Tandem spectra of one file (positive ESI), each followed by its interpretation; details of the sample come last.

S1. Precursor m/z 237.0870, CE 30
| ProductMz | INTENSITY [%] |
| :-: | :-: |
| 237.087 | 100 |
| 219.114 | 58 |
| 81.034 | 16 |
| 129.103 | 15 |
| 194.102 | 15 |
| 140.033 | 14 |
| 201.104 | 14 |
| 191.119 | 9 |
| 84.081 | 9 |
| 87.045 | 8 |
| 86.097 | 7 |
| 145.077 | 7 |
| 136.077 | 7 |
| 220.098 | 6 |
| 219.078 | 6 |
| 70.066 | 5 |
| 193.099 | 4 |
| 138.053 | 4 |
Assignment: Low-mass fragments fit 145.077 C9H9N2+, 136.077 C8H10NO+, 129.103 C6H13N2O+, 87.045 C4H7O2+, 86.097 C5H12N+, 84.081 C5H10N+, 81.034 C5H5O+, 70.066 C4H8N+. Commonly read as 84.081 (lysine or pipecolate immonium), though other structures fit. Formula: undetermined. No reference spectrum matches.

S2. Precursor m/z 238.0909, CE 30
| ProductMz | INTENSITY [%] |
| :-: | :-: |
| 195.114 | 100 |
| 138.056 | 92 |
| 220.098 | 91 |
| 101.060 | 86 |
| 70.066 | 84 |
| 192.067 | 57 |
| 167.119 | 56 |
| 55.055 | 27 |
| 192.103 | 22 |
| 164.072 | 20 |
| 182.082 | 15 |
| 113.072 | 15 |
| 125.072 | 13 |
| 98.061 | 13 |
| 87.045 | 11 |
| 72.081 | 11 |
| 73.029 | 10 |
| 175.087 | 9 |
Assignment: Low-mass fragments fit 138.056 C7H8NO2+, 113.072 C5H9N2O+, 101.060 C5H9O2+, 98.061 C5H8NO+, 87.045 C4H7O2+, 73.029 C3H5O2+, 72.081 C4H10N+, 70.066 C4H8N+, 55.055 C4H7+. Commonly read as 70.066 (proline immonium), though other structures fit. Formula: undetermined. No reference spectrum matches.

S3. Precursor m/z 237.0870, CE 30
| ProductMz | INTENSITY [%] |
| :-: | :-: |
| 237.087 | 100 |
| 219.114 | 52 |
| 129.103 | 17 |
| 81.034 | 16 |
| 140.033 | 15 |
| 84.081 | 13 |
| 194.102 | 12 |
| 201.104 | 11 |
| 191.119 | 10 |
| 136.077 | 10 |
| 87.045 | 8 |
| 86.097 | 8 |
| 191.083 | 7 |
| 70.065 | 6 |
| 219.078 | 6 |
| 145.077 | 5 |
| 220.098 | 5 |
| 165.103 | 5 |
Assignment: Losses from the precursor: H2O to 219.078, CH2O2 to 191.083. Low-mass fragments fit 165.103 C9H13N2O+, 145.077 C9H9N2+, 136.077 C8H10NO+, 129.103 C6H13N2O+, 87.045 C4H7O2+, 86.097 C5H12N+, 84.081 C5H10N+, 81.034 C5H5O+, 70.065 C4H8N+. Commonly read as 136.077 (tyrosine immonium), 84.081 (lysine or pipecolate immonium), though other structures fit. Formula: undetermined. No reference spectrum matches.

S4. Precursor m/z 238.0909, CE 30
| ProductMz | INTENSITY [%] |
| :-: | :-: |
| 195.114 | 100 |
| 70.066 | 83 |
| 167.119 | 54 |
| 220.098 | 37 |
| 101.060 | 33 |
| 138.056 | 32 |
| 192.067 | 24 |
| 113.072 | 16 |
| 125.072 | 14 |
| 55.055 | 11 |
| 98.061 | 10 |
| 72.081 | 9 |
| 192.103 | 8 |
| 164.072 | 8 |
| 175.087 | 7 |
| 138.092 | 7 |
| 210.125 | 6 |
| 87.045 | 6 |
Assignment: Low-mass fragments fit 138.092 C8H12NO+, 138.056 C7H8NO2+, 113.072 C5H9N2O+, 101.060 C5H9O2+, 98.061 C5H8NO+, 87.045 C4H7O2+, 72.081 C4H10N+, 70.066 C4H8N+, 55.055 C4H7+. Commonly read as 70.066 (proline immonium), though other structures fit. Formula: undetermined. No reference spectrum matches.

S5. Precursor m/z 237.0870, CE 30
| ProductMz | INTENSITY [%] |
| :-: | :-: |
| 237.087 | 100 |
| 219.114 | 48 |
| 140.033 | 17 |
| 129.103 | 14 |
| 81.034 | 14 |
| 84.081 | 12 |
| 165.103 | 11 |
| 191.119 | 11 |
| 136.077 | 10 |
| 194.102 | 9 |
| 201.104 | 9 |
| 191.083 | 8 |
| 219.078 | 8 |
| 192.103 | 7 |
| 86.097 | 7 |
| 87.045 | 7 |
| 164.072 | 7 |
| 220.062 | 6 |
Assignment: Losses from the precursor: NH3 to 220.062, H2O to 219.078, CH2O2 to 191.083. Low-mass fragments fit 165.103 C9H13N2O+, 136.077 C8H10NO+, 129.103 C6H13N2O+, 87.045 C4H7O2+, 86.097 C5H12N+, 84.081 C5H10N+, 81.034 C5H5O+. Commonly read as 136.077 (tyrosine immonium), 86.097 (leucine or isoleucine immonium), 84.081 (lysine or pipecolate immonium), though other structures fit. Formula: undetermined. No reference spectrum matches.

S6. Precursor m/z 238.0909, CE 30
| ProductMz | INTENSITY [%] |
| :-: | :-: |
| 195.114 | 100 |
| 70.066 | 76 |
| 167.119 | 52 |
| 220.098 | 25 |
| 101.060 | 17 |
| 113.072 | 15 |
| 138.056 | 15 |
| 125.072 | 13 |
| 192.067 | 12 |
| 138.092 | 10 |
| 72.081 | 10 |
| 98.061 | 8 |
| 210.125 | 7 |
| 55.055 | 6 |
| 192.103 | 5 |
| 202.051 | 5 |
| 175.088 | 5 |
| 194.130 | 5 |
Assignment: Low-mass fragments fit 138.092 C8H12NO+, 138.056 C7H8NO2+, 113.072 C5H9N2O+, 101.060 C5H9O2+, 98.061 C5H8NO+, 72.081 C4H10N+, 70.066 C4H8N+, 55.055 C4H7+. Commonly read as 70.066 (proline immonium), though other structures fit. Formula: undetermined. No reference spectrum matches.

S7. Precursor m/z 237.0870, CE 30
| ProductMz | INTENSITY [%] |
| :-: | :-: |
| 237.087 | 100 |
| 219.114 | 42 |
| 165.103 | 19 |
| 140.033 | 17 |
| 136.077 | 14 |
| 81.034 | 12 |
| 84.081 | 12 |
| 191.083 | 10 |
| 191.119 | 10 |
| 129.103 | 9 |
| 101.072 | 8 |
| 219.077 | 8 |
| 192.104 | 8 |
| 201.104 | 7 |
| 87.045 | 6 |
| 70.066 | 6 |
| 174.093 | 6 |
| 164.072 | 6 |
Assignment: Losses from the precursor: H2O to 219.077, CH2O2 to 191.083. Low-mass fragments fit 165.103 C9H13N2O+, 136.077 C8H10NO+, 129.103 C6H13N2O+, 101.072 C4H9N2O+, 87.045 C4H7O2+, 84.081 C5H10N+, 81.034 C5H5O+, 70.066 C4H8N+. Commonly read as 136.077 (tyrosine immonium), 84.081 (lysine or pipecolate immonium), 70.066 (proline immonium), though other structures fit. Formula: undetermined. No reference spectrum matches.

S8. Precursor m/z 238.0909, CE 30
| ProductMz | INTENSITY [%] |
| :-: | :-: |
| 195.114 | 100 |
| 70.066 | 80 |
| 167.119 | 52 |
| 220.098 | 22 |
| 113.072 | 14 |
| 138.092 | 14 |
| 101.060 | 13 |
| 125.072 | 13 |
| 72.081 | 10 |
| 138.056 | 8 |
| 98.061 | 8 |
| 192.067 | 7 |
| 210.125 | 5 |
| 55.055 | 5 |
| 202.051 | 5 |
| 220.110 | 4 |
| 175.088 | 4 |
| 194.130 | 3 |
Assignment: Low-mass fragments fit 138.092 C8H12NO+, 138.056 C7H8NO2+, 113.072 C5H9N2O+, 101.060 C5H9O2+, 98.061 C5H8NO+, 72.081 C4H10N+, 70.066 C4H8N+, 55.055 C4H7+. Commonly read as 70.066 (proline immonium), though other structures fit. Formula: undetermined. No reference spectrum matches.

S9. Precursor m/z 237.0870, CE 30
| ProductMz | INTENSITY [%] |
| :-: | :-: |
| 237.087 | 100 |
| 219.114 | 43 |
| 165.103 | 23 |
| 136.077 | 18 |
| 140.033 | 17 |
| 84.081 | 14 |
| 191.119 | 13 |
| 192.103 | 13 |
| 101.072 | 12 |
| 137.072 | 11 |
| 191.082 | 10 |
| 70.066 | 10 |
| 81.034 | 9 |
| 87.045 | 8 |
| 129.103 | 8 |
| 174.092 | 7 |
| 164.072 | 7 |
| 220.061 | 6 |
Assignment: Losses from the precursor: NH3 to 220.061, CH2O2 to 191.082. Low-mass fragments fit 165.103 C9H13N2O+, 137.072 C7H9N2O+, 136.077 C8H10NO+, 129.103 C6H13N2O+, 101.072 C4H9N2O+, 87.045 C4H7O2+, 84.081 C5H10N+, 81.034 C5H5O+, 70.066 C4H8N+. Commonly read as 136.077 (tyrosine immonium), 84.081 (lysine or pipecolate immonium), 70.066 (proline immonium), though other structures fit. Formula: undetermined. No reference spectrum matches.

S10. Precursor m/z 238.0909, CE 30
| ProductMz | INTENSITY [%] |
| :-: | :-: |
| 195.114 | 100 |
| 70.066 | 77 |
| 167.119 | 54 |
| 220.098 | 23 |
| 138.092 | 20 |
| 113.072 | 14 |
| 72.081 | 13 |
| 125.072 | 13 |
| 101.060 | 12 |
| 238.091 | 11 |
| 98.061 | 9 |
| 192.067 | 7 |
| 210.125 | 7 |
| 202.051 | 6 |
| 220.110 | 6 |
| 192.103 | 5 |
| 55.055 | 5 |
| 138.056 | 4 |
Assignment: Low-mass fragments fit 138.092 C8H12NO+, 113.072 C5H9N2O+, 101.060 C5H9O2+, 98.061 C5H8NO+, 72.081 C4H10N+, 70.066 C4H8N+, 55.055 C4H7+. Commonly read as 70.066 (proline immonium), though other structures fit. Formula: undetermined. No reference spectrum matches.

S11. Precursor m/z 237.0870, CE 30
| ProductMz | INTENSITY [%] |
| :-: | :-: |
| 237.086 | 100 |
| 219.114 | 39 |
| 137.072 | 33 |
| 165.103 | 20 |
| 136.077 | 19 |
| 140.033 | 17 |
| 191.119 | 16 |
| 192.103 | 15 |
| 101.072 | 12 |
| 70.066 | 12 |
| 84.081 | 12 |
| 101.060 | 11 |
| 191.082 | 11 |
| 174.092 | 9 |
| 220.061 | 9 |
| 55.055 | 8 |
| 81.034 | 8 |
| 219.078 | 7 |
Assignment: Losses from the precursor: NH3 to 220.061, H2O to 219.078, CH2O2 to 191.082. Low-mass fragments fit 165.103 C9H13N2O+, 137.072 C7H9N2O+, 136.077 C8H10NO+, 101.072 C4H9N2O+, 101.060 C5H9O2+, 84.081 C5H10N+, 81.034 C5H5O+, 70.066 C4H8N+, 55.055 C4H7+. Commonly read as 136.077 (tyrosine immonium), 84.081 (lysine or pipecolate immonium), 70.066 (proline immonium), though other structures fit. Formula: undetermined. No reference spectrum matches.

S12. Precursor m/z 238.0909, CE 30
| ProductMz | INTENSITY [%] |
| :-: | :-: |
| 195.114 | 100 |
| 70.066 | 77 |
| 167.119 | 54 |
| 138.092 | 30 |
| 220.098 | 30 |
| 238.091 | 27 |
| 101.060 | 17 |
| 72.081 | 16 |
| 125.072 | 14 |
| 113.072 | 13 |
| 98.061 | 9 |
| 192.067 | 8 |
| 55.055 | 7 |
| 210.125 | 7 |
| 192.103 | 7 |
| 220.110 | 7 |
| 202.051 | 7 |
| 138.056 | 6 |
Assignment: Low-mass fragments fit 138.092 C8H12NO+, 138.056 C7H8NO2+, 113.072 C5H9N2O+, 101.060 C5H9O2+, 98.061 C5H8NO+, 72.081 C4H10N+, 70.066 C4H8N+, 55.055 C4H7+. Commonly read as 70.066 (proline immonium), though other structures fit. Formula: undetermined. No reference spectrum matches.

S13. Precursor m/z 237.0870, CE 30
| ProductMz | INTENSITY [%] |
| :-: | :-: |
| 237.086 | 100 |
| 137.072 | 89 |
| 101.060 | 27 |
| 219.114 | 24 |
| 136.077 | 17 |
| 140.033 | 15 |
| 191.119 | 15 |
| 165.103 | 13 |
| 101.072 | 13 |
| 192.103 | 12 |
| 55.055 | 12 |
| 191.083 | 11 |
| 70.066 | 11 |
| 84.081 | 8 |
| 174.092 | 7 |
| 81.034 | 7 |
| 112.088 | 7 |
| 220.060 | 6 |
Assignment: Losses from the precursor: CH2O2 to 191.083. Low-mass fragments fit 165.103 C9H13N2O+, 137.072 C7H9N2O+, 136.077 C8H10NO+, 101.072 C4H9N2O+, 101.060 C5H9O2+, 84.081 C5H10N+, 81.034 C5H5O+, 70.066 C4H8N+, 55.055 C4H7+. Commonly read as 136.077 (tyrosine immonium), though other structures fit. Formula: undetermined. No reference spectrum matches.

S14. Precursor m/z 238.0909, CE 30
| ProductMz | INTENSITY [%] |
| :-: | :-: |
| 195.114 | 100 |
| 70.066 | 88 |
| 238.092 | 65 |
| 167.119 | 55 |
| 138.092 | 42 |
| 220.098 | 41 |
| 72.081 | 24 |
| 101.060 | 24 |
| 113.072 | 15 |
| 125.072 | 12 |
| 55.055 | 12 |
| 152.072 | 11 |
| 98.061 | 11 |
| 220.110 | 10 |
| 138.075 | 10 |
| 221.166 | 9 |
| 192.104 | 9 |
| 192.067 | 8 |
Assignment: Low-mass fragments fit 152.072 C8H10NO2+, 138.092 C8H12NO+, 113.072 C5H9N2O+, 101.060 C5H9O2+, 98.061 C5H8NO+, 72.081 C4H10N+, 70.066 C4H8N+, 55.055 C4H7+. Commonly read as 70.066 (proline immonium), though other structures fit. Formula: undetermined. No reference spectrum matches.

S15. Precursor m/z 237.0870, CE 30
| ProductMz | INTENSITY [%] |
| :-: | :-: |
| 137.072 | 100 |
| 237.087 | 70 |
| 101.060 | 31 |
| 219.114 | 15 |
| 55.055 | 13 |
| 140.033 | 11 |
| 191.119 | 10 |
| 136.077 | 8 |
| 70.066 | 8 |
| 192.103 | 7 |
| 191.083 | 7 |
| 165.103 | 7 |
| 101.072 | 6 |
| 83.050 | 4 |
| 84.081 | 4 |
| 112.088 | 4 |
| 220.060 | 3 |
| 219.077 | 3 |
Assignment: Low-mass fragments fit 165.103 C9H13N2O+, 137.072 C7H9N2O+, 136.077 C8H10NO+, 101.072 C4H9N2O+, 101.060 C5H9O2+, 70.066 C4H8N+, 55.055 C4H7+. Formula: undetermined. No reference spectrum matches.

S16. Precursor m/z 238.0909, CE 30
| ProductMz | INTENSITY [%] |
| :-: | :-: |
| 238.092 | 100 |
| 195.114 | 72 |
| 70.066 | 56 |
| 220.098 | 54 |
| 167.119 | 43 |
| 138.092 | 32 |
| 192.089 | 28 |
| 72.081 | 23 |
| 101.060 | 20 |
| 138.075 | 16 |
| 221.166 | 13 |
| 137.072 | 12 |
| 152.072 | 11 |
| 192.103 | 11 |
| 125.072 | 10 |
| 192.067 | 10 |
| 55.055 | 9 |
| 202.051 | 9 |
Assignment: Low-mass fragments fit 152.072 C8H10NO2+, 138.092 C8H12NO+, 101.060 C5H9O2+, 72.081 C4H10N+, 70.066 C4H8N+, 55.055 C4H7+. Commonly read as 70.066 (proline immonium), though other structures fit. Formula: undetermined. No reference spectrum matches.

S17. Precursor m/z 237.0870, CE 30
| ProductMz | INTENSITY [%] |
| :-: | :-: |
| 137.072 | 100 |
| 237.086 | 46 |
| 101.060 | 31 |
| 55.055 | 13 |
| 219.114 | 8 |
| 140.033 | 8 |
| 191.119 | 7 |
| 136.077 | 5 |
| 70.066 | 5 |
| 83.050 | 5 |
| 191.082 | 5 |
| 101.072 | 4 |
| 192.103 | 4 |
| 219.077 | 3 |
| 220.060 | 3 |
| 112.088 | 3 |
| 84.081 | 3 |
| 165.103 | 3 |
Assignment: Low-mass fragments fit 137.072 C7H9N2O+, 136.077 C8H10NO+, 101.060 C5H9O2+, 55.055 C4H7+. Formula: undetermined. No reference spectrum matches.

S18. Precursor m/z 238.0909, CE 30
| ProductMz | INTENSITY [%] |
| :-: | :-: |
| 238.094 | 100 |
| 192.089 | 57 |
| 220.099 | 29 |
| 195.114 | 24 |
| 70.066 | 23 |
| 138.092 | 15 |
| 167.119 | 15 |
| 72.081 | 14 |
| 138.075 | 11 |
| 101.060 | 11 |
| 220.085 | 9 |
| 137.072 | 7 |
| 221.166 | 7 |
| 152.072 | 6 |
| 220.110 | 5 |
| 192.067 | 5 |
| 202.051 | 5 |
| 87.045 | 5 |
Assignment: Low-mass fragments fit 152.072 C8H10NO2+, 138.092 C8H12NO+, 101.060 C5H9O2+, 87.045 C4H7O2+, 72.081 C4H10N+, 70.066 C4H8N+. Commonly read as 70.066 (proline immonium), though other structures fit. Formula: undetermined. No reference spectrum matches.

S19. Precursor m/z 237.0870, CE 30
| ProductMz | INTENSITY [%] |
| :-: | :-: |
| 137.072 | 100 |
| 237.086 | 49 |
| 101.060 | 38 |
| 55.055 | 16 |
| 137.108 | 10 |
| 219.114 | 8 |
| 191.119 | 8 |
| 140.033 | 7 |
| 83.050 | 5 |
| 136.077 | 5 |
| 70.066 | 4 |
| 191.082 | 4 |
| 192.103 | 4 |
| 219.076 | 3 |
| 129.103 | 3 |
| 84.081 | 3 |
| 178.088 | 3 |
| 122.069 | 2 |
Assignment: C9H14N2NaO4+; most likely C9H14N2O4 as [M+Na]+. No structure assigned.
Fragment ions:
- 237.086 C9H14N2NaO4+ precursor
- 140.033 C4H7NNaO3+
- 137.072 C7H9N2O+
- 136.077 C8H10NO+
- 101.060 C5H9O2+
- 83.050 C5H7O+
- 70.066 C4H8N+
- 55.055 C4H7+

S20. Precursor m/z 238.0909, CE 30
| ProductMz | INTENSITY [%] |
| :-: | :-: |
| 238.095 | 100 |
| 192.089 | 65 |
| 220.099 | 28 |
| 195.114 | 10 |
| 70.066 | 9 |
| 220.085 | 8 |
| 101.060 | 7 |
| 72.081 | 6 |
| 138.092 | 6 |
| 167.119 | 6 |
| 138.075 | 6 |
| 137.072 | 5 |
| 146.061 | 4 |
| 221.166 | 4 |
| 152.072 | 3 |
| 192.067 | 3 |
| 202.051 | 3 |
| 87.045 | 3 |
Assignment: Low-mass fragments fit 152.072 C8H10NO2+, 138.092 C8H12NO+, 101.060 C5H9O2+, 72.081 C4H10N+, 70.066 C4H8N+. Formula: undetermined. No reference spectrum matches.

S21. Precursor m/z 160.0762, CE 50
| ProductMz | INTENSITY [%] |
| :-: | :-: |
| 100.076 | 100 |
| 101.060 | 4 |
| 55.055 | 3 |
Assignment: Composition C10H10NO+; not identified further.

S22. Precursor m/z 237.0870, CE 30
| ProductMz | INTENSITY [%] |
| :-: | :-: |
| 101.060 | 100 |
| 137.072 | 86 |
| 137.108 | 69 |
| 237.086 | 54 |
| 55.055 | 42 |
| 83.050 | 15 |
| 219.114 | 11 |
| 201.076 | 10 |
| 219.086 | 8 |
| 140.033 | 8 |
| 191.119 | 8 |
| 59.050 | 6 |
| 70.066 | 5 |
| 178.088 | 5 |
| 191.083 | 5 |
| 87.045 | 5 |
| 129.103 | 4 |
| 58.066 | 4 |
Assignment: Low-mass fragments fit 137.108 C8H13N2+, 137.072 C7H9N2O+, 101.060 C5H9O2+, 83.050 C5H7O+, 70.066 C4H8N+, 59.050 C3H7O+, 55.055 C4H7+. Formula: undetermined. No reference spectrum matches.

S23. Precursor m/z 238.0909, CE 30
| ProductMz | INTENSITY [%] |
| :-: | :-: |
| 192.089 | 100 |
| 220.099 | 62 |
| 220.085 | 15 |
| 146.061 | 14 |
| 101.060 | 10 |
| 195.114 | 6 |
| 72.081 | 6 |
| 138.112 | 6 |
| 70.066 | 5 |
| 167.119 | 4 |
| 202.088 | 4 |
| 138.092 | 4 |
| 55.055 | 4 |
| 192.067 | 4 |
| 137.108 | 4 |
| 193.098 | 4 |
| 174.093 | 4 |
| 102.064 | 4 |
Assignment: Low-mass fragments fit 101.060 C5H9O2+, 72.081 C4H10N+, 70.066 C4H8N+. Formula: undetermined. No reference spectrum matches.

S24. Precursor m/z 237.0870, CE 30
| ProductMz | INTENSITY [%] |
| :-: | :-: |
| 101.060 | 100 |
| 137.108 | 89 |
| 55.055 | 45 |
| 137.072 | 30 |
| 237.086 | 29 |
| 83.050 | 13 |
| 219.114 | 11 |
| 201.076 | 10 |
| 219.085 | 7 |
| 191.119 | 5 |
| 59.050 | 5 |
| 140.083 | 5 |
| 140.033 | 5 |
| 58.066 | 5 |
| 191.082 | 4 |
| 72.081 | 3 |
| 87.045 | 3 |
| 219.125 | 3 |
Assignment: Low-mass fragments fit 137.108 C8H13N2+, 137.072 C7H9N2O+, 101.060 C5H9O2+, 83.050 C5H7O+, 59.050 C3H7O+, 55.055 C4H7+. Formula: undetermined. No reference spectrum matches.

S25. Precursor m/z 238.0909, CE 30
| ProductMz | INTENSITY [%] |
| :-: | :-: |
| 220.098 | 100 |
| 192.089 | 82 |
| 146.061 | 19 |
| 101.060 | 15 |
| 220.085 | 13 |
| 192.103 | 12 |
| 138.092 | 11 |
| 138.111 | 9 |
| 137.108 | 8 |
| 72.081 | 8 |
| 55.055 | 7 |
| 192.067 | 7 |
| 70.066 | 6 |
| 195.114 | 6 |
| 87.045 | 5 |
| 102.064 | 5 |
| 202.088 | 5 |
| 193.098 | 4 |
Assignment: Low-mass fragments fit 138.092 C8H12NO+, 101.060 C5H9O2+, 87.045 C4H7O2+, 72.081 C4H10N+, 70.066 C4H8N+, 55.055 C4H7+. Formula: undetermined. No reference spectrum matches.

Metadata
Mass spectrometer: Thermo Orbitrap Exploris 480
Clinical group: healthy control
Extract: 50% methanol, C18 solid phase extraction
Material: feces
Run details: chromatography: Reversed phase; CORTECS UPLC T3 (50 x 2.1mm, 1.6um); condition: Control
Study: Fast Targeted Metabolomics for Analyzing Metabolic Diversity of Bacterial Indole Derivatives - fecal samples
